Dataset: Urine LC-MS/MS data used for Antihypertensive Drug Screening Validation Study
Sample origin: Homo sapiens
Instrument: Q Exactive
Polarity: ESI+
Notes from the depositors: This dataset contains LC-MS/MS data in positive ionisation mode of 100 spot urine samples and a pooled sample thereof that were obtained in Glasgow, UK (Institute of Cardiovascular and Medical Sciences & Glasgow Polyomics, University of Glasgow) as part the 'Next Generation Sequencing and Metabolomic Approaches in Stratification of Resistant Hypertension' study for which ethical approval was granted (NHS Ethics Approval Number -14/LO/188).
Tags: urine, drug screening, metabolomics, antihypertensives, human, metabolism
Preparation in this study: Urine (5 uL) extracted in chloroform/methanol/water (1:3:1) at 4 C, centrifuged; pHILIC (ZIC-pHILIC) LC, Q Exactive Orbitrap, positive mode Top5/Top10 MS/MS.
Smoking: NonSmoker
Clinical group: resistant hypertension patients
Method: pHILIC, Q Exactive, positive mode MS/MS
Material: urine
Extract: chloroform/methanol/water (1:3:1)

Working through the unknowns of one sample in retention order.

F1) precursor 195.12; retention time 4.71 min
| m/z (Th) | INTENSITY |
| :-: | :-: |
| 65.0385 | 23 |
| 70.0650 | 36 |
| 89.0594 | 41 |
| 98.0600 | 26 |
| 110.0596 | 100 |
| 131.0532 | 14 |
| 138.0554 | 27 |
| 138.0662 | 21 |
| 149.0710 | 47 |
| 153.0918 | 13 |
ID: Small ions: 98.0600 C5H8NO+, 70.0650 C4H8N+, 65.0385 C5H5+. No confident formula. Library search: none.

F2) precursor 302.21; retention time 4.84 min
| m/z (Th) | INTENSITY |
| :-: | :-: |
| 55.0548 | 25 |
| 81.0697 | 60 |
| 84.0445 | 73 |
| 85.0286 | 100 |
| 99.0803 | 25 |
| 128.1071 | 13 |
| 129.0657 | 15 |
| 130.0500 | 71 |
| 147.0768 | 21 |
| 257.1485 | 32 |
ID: Small ions: 128.1071 C7H14NO+, 99.0803 C6H11O+, 85.0286 C4H5O2+, 84.0445 C4H6NO+, 81.0697 C6H9+. No confident formula. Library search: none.

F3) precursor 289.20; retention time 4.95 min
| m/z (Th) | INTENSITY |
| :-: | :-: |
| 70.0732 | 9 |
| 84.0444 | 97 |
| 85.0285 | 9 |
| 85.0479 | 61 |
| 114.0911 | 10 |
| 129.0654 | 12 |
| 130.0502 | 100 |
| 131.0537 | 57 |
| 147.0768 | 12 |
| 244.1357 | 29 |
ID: Small ions: 114.0911 C6H12NO+, 85.0285 C4H5O2+, 84.0444 C4H6NO+. No confident formula. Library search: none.
